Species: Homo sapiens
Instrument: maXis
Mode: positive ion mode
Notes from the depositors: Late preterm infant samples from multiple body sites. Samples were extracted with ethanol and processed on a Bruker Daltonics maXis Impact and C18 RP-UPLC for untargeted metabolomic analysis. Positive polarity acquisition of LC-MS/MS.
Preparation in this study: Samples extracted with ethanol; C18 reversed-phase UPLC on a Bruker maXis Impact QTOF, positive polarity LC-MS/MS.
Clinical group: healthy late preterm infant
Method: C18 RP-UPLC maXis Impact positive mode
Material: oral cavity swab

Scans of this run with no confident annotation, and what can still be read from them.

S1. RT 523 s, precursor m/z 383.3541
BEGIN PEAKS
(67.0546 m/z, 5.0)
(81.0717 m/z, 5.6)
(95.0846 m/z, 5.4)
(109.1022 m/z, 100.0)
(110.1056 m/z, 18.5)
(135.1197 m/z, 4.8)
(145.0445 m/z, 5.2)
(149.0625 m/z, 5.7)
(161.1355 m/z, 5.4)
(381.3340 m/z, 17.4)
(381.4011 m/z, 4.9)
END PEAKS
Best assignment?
Likely formula C24H46O3 ([M+H]+, ion C24H47O3+).
Peak assignments: 67.0546 = C5H7+; 81.0717 = C6H9+; 95.0846 = C7H11+; 109.1022 = C8H13+

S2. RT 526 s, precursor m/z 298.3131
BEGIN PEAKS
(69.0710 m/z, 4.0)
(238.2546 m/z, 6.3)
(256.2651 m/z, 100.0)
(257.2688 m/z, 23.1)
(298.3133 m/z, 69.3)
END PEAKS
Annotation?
Likely formula C19H39NO ([M+H]+, ion C19H40NO+). A better scan would help confirm this.
Peak assignments: 238.2546 = C16H32N+; 256.2651 = C16H34NO+; 298.3133 = precursor
Structure candidates for C19H39NO [M+H]+, most likely first: Hexadecanoic acid propylamide, CCCCCCCCCCCCCCCC(=O)NCCC (0.35); Palmitoylisopropylamide, CCCCCCCCCCCCCCCC(=O)NC(C)C (0.04); none of these (0.61)

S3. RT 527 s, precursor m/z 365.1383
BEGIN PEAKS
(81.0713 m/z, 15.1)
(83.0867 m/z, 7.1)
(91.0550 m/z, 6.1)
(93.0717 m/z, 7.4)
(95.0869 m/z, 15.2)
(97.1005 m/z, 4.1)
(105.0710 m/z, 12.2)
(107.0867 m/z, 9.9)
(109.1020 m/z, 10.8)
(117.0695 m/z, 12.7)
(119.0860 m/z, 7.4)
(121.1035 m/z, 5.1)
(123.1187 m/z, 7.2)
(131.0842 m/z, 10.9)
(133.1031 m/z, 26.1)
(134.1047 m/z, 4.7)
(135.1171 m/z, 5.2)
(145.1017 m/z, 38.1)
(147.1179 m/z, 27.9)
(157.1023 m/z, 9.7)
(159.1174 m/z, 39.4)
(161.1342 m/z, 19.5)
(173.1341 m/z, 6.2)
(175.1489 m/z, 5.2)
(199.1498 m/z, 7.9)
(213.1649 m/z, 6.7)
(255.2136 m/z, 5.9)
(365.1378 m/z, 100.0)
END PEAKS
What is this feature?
Tentative composition C22H21O5+.
Peak assignments: 81.0713 = C6H9+; 83.0867 = C6H11+; 91.0550 = C7H7+; 93.0717 = C7H9+; 95.0869 = C7H11+; 97.1005 = C7H13+; 105.0710 = C8H9+; 107.0867 = C8H11+; 109.1020 = C8H13+; 117.0695 = C9H9+; 119.0860 = C9H11+; 121.1035 = C9H13+; 133.1031 = C10H13+; 135.1171 = C10H15+; 145.1017 = C11H13+; 147.1179 = C11H15+; 157.1023 = C12H13+; 159.1174 = C12H15+; 365.1378 = precursor

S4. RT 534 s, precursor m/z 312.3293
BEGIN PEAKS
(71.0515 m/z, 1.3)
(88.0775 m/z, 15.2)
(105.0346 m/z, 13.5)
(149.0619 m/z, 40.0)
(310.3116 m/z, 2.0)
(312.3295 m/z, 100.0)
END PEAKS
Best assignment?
The ion is C20H42NO+. A better scan would help confirm this.

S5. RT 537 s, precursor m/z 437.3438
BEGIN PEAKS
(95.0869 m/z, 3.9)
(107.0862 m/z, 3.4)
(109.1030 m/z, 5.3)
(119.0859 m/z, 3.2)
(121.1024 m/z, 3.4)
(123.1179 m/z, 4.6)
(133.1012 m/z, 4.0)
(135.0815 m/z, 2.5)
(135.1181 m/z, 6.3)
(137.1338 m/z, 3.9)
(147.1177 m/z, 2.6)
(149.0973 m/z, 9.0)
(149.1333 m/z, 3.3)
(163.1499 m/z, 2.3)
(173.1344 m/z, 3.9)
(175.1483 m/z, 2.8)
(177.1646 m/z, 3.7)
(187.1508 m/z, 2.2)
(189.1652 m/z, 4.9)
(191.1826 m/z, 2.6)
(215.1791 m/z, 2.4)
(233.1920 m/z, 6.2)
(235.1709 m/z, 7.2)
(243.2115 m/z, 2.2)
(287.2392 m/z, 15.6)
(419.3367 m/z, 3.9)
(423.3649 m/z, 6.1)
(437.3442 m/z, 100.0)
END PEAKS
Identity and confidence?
The ion is C30H45O2+. A better scan would help confirm this.
Peak assignments: 95.0869 = C7H11+; 107.0862 = C8H11+; 109.1030 = C8H13+; 119.0859 = C9H11+; 121.1024 = C9H13+; 123.1179 = C9H15+; 133.1012 = C10H13+; 135.0815 = C9H11O+; 135.1181 = C10H15+; 137.1338 = C10H17+; 147.1177 = C11H15+; 149.0973 = C10H13O+; 149.1333 = C11H17+; 163.1499 = C12H19+; 173.1344 = C13H17+; 175.1483 = C13H19+; 177.1646 = C13H21+; 187.1508 = C14H19+; 189.1652 = C14H21+; 191.1826 = C14H23+; 215.1791 = C16H23+; 233.1920 = C16H25O+; 235.1709 = C15H23O2+; 243.2115 = C18H27+; 287.2392 = C20H31O+; 419.3367 = C30H43O+; 437.3442 = precursor
Structure candidates for C30H44O2 [M+H]+, most likely first: CC1CCC2(C)CCC3(C)C(=CC(=O)C4C5(C)C=CC(=O)C(C)(C)C5CCC43C)C2C1C (in silico) (0.08); CC1(C)CCC2(C)CCC3(C)C(=CC(=O)C4C5(C)C=CC(=O)C(C)(C)C5CCC43C)C2C1 (in silico) (0.05); none of these (0.87)

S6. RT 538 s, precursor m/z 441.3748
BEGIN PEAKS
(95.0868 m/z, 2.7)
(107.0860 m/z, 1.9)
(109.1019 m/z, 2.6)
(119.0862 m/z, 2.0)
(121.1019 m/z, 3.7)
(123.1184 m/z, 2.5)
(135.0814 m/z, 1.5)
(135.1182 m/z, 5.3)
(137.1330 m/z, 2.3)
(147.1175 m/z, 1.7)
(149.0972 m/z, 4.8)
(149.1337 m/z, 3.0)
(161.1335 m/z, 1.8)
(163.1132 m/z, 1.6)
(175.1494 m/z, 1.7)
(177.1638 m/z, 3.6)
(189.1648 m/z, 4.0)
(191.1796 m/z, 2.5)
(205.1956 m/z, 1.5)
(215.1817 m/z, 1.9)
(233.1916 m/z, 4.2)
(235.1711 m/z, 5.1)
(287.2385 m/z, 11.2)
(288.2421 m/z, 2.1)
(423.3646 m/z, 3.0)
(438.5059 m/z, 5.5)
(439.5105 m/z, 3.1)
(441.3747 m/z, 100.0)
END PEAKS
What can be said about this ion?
[M+H]+ of C30H48O2; probably 11-oxo-alpha-amyrin, CC1CCC2(C)CCC3(C)C(=CC(=O)C4C5(C)CCC(O)C(C)(C)C5CCC43C)C2C1C or a near isomer. A better scan would help confirm this.
Peak assignments: 95.0868 = C7H11+; 107.0860 = C8H11+; 109.1019 = C8H13+; 119.0862 = C9H11+; 121.1019 = C9H13+; 123.1184 = C9H15+; 135.0814 = C9H11O+; 135.1182 = C10H15+; 137.1330 = C10H17+; 147.1175 = C11H15+; 149.0972 = C10H13O+; 149.1337 = C11H17+; 161.1335 = C12H17+; 163.1132 = C11H15O+; 175.1494 = C13H19+; 177.1638 = C13H21+; 189.1648 = C14H21+; 191.1796 = C14H23+; 205.1956 = C15H25+; 215.1817 = C16H23+; 233.1916 = C16H25O+; 235.1711 = C15H23O2+; 287.2385 = C20H31O+; 423.3646 = C30H47O+; 441.3747 = precursor
Structure candidates for C30H48O2 [M+H]+, most likely first: 11-oxo-alpha-amyrin, CC1CCC2(C)CCC3(C)C(=CC(=O)C4C5(C)CCC(O)C(C)(C)C5CCC43C)C2C1C (0.47); 11-oxo-beta-amyrin, CC1(C)CCC2(C)CCC3(C)C(=CC(=O)C4C5(C)CCC(O)C(C)(C)C5CCC43C)C2C1 (0.20); none of these (0.33)

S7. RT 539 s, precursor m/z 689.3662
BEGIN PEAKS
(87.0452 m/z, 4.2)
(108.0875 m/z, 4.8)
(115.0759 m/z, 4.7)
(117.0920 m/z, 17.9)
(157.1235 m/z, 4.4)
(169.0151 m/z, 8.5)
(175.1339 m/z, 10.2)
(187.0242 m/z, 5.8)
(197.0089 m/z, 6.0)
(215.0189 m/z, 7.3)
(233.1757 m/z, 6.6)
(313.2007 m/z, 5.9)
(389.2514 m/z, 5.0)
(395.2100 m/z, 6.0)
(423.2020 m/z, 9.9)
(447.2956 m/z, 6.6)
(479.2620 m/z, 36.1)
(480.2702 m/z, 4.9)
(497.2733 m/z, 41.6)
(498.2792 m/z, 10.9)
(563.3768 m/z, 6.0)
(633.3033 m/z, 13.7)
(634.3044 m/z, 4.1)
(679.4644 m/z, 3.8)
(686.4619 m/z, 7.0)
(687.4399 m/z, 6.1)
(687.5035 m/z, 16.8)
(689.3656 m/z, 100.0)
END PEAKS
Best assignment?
Losses from the precursor: C4H8 to 633.3033. Small ions: 87.0452 C4H7O2+.

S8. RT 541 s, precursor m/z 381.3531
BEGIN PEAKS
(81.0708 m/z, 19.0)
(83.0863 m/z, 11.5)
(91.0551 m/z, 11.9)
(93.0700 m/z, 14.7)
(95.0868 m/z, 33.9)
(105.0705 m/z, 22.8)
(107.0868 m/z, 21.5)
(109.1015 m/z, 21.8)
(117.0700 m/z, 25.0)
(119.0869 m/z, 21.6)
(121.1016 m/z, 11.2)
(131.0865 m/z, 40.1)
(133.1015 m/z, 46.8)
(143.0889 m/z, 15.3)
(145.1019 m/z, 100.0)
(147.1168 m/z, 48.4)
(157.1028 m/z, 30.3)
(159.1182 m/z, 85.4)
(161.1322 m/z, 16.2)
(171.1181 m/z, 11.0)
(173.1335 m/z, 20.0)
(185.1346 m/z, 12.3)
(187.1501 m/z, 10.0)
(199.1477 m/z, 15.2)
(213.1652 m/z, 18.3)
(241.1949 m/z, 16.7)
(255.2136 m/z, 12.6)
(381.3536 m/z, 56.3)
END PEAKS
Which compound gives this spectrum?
Likely formula C28H48O2 ([M+H-2H2O]+, ion C28H45+).
Peak assignments: 81.0708 = C6H9+; 83.0863 = C6H11+; 91.0551 = C7H7+; 93.0700 = C7H9+; 95.0868 = C7H11+; 105.0705 = C8H9+; 107.0868 = C8H11+; 109.1015 = C8H13+; 117.0700 = C9H9+; 119.0869 = C9H11+; 121.1016 = C9H13+; 131.0865 = C10H11+; 133.1015 = C10H13+; 145.1019 = C11H13+; 147.1168 = C11H15+; 157.1028 = C12H13+; 159.1182 = C12H15+; 161.1322 = C12H17+; 171.1181 = C13H15+; 173.1335 = C13H17+; 185.1346 = C14H17+; 187.1501 = C14H19+; 199.1477 = C15H19+; 213.1652 = C16H21+; 241.1949 = C18H25+; 255.2136 = C19H27+; 381.3536 = precursor

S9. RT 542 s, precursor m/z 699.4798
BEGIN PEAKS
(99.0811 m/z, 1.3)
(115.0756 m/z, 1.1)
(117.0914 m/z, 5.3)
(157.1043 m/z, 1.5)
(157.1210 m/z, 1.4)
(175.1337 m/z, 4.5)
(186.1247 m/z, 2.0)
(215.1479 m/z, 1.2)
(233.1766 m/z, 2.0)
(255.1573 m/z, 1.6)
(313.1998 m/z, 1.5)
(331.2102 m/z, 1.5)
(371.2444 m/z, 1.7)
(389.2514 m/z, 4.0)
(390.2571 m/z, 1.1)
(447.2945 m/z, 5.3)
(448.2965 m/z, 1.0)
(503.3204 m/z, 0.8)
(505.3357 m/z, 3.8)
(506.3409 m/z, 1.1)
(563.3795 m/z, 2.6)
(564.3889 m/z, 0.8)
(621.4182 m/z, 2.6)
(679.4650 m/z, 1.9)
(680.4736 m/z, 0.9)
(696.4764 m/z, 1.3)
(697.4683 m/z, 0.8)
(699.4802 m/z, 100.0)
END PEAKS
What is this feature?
Tentatively the lipid PC 30:4 (C38H68NO8P, [M+H]+). What was isolated is the M+1 isotope of that ion.

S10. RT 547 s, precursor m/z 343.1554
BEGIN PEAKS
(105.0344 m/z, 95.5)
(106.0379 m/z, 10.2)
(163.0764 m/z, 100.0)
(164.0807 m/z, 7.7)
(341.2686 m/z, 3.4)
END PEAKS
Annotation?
Tentatively Di(propylene glycol) dibenzoate, CC(COCC(C)OC(=O)c1ccccc1)OC(=O)c1ccccc1 (C20H22O5, [M+H]+). Likely class: Benzene and substituted derivatives.
Peak assignments: 105.0344 = C7H5O+; 163.0764 = C10H11O2+
Structure candidates for C20H22O5 [M+H]+, most likely first: Di(propylene glycol) dibenzoate, CC(COCC(C)OC(=O)c1ccccc1)OC(=O)c1ccccc1 (0.61); 2-(2-benzoyloxypropoxy)propyl benzoate, CC(COC(=O)c1ccccc1)OCC(C)OC(=O)c1ccccc1 (0.11); 3-(3-benzoyloxypropoxy)propyl benzoate, O=C(OCCCOCCCOC(=O)c1ccccc1)c1ccccc1 (0.10); 2-(1-benzoyloxypropan-2-yloxy)propyl benzoate, CC(COC(=O)c1ccccc1)OC(C)COC(=O)c1ccccc1 (0.09); none of these (0.09)

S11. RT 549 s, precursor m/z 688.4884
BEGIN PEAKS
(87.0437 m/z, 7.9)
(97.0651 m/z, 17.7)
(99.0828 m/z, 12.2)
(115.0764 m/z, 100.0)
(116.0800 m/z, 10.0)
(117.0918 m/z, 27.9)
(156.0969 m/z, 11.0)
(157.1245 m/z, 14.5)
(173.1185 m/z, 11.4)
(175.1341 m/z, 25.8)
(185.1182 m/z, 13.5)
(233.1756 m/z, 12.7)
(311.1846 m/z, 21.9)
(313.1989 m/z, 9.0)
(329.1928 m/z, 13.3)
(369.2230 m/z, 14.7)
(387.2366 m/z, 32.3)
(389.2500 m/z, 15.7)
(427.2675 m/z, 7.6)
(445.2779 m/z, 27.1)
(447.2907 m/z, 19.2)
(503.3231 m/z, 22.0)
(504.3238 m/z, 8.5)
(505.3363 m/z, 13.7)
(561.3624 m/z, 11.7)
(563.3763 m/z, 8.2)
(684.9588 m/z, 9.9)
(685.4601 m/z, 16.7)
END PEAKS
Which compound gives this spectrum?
Small ions: 99.0828 C6H11O+, 87.0437 C4H7O2+.

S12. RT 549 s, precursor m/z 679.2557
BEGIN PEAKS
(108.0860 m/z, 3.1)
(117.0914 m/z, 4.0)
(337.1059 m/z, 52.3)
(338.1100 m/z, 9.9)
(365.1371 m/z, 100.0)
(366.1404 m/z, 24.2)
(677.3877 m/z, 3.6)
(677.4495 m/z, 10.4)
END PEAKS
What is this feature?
Formula candidates: C40H39O10+ 0.19.

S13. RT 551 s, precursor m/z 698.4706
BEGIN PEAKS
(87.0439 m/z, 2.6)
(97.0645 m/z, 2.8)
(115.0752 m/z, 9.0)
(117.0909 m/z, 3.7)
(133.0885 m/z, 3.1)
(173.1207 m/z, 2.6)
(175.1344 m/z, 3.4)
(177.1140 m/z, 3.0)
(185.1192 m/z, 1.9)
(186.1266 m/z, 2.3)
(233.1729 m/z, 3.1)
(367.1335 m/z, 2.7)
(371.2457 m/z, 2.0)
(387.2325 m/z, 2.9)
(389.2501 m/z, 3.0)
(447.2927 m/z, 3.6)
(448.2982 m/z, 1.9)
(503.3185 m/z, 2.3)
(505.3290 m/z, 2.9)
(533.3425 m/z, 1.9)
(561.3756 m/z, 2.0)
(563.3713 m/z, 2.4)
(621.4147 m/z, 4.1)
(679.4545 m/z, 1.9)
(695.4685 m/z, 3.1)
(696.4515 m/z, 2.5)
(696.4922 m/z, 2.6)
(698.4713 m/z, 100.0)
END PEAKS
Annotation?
Tentatively the lipid PC 30:4 (C38H68NO8P, [M+H]+). A better scan would help confirm this.
Peak assignments: 87.0439 = C4H7O2+; 97.0645 = C6H9O+; 115.0752 = C6H11O2+; 117.0909 = C6H13O2+; 175.1344 = C9H19O3+; 185.1192 = C10H17O3+; 387.2325 = C20H36O5P+; 389.2501 = C20H38O5P+; 447.2927 = C23H44O6P+; 503.3185 = C26H48O7P+; 505.3290 = C26H50O7P+; 563.3713 = C29H56O8P+

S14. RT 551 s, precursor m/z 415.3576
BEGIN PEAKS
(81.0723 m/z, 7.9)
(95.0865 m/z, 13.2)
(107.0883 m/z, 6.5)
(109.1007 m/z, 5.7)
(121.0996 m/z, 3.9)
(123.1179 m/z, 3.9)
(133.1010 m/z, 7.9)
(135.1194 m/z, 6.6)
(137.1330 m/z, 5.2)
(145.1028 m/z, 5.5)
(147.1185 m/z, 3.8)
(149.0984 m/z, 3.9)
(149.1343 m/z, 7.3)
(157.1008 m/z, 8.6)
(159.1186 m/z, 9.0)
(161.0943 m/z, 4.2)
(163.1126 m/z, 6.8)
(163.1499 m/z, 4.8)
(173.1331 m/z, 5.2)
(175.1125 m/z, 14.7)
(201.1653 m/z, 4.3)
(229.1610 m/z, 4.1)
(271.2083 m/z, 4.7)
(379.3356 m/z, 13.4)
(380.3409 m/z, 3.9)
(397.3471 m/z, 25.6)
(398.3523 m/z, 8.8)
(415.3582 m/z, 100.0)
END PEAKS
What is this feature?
Likely formula C28H46O2 ([M+H]+, ion C28H47O2+). Likely class: Steroids and steroid derivatives. A better scan would help confirm this.
Peak assignments: 81.0723 = C6H9+; 95.0865 = C7H11+; 109.1007 = C8H13+; 123.1179 = C9H15+; 133.1010 = C10H13+; 135.1194 = C10H15+; 137.1330 = C10H17+; 145.1028 = C11H13+; 147.1185 = C11H15+; 149.0984 = C10H13O+; 149.1343 = C11H17+; 157.1008 = C12H13+; 159.1186 = C12H15+; 163.1126 = C11H15O+; 163.1499 = C12H19+; 173.1331 = C13H17+; 175.1125 = C12H15O+; 201.1653 = C15H21+; 229.1610 = C16H21O+; 271.2083 = C19H27O+; 379.3356 = C28H43+; 397.3471 = C28H45O+; 415.3582 = precursor
Structure candidates for C28H46O2 [M+H]+, most likely first: 7-Ketocampesterol, CC(C)C(C)CCC(C)C1CCC2C3C(=O)C=C4CC(O)CCC4(C)C3CCC12C (0.16); CCC(CCCC1CCC2C3C(=O)C=C4CC(O)CCC4(C)C3CCC12C)C(C)C (0.09); CC(CCCC(C)(C)C)C1CCC2C3C(=O)C=C4CC(O)CCC4(C)C3CCC12C (0.06); none of these (0.69)

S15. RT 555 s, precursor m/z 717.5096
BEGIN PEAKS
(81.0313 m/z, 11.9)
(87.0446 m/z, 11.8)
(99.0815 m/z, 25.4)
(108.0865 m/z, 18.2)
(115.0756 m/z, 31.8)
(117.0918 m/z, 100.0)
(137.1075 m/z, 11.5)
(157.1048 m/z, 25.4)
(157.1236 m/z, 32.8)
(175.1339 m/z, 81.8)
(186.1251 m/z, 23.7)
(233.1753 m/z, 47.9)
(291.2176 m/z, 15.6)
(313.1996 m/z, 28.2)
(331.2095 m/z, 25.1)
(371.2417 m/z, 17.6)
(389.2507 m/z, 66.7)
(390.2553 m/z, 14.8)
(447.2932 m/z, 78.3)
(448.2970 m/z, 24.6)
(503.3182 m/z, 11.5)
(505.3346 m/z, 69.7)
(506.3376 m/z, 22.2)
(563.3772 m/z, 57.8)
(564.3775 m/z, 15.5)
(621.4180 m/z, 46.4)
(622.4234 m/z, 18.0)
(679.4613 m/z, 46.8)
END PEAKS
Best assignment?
Small ions: 87.0446 C4H7O2+. Formula candidates: C46H69O6+ 0.13.

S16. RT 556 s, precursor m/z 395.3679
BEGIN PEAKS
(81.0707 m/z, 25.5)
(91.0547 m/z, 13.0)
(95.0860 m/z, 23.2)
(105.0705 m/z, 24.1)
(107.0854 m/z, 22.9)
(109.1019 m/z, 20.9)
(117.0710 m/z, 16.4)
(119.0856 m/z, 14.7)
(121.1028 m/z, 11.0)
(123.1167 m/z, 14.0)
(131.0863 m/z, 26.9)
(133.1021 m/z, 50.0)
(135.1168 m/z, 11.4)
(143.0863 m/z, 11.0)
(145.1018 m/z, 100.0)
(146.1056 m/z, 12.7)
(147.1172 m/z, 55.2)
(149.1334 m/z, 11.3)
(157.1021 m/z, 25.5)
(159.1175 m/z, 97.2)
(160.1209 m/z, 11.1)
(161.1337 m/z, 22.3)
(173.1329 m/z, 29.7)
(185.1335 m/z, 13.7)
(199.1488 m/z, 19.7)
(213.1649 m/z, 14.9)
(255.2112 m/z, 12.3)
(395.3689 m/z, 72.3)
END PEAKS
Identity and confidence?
Tentative composition C29H47+. Likely class: Steroids and steroid derivatives.
Peak assignments: 81.0707 = C6H9+; 91.0547 = C7H7+; 95.0860 = C7H11+; 105.0705 = C8H9+; 107.0854 = C8H11+; 109.1019 = C8H13+; 117.0710 = C9H9+; 119.0856 = C9H11+; 121.1028 = C9H13+; 123.1167 = C9H15+; 131.0863 = C10H11+; 133.1021 = C10H13+; 135.1168 = C10H15+; 143.0863 = C11H11+; 145.1018 = C11H13+; 147.1172 = C11H15+; 149.1334 = C11H17+; 157.1021 = C12H13+; 159.1175 = C12H15+; 161.1337 = C12H17+; 173.1329 = C13H17+; 185.1335 = C14H17+; 199.1488 = C15H19+; 213.1649 = C16H21+; 255.2112 = C19H27+; 395.3689 = precursor
Structure candidates, most likely first: Ikshusterol, CCC(CCC(C)C1CCC2C3C(O)C=C4CC(O)CCC4(C)C3CCC12C)C(C)C as [M+H-2H2O]+ (0.19); Stigmast-4-ene-3,6-diol, CCC(CCC(C)C1CCC2C3CC(O)C4=CC(O)CCC4(C)C3CCC12C)C(C)C as [M+H-2H2O]+ (0.04); CCC(CCC(C)C1CCC2C3C=CC4=CC=CCC4(C)C3CCC12C)C(C)C as [M+H]+ (0.04); none of these (0.73)

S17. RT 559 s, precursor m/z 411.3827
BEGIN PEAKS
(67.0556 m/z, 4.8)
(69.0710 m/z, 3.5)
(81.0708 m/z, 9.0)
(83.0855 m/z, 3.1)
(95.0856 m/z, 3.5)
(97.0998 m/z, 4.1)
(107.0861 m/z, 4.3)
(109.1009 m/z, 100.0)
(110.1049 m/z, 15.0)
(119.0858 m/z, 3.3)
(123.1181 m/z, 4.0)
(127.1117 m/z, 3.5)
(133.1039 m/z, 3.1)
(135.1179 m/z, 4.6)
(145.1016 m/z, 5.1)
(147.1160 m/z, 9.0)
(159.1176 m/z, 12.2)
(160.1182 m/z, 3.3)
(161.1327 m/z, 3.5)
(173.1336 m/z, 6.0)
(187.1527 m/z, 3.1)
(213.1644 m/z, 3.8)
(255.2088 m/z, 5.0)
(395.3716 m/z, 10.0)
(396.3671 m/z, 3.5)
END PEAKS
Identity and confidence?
Likely formula C26H50O3 ([M+H]+, ion C26H51O3+). A better scan would help confirm this.
Peak assignments: 67.0556 = C5H7+; 81.0708 = C6H9+; 107.0861 = C8H11+; 109.1009 = C8H13+; 135.1179 = C10H15+; 145.1016 = C11H13+; 147.1160 = C11H15+; 159.1176 = C12H15+; 173.1336 = C13H17+

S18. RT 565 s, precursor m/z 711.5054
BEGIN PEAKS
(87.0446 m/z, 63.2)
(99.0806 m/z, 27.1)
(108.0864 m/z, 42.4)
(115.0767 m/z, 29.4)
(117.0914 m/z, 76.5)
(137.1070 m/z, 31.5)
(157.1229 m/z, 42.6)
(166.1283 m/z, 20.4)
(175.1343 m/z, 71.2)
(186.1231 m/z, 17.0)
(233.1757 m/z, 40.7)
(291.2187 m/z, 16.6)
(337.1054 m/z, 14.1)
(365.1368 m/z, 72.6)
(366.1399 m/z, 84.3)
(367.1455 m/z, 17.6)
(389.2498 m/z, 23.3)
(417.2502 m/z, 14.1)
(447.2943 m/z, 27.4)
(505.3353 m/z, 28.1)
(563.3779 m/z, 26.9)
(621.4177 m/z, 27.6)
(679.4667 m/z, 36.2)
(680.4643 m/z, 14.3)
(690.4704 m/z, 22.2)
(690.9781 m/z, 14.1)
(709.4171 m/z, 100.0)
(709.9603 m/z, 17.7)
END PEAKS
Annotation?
Losses from the precursor: CH5N to 680.4643. Small ions: 87.0446 C4H7O2+.

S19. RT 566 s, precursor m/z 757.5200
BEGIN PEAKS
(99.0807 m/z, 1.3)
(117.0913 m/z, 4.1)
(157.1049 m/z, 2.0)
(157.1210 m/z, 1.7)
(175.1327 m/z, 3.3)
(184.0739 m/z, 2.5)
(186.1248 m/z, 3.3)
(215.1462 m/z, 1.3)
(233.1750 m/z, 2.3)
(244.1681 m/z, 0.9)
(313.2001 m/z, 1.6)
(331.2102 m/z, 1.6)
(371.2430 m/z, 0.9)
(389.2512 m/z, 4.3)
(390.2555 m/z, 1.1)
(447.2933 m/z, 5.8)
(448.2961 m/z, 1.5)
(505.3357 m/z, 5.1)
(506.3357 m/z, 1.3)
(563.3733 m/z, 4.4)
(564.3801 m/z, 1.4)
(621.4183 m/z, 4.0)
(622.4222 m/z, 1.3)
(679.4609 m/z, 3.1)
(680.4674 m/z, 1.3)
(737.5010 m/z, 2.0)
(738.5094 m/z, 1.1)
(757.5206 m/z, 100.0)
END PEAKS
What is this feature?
Tentative composition C42H75N2NaO6P+. This ion alone may not settle the call.
Peak assignments: 99.0807 = C6H11O+; 117.0913 = C6H13O2+; 175.1327 = C9H19O3+; 186.1248 = C11H17NNa+; 215.1462 = C15H19O+; 244.1681 = C14H23NNaO+
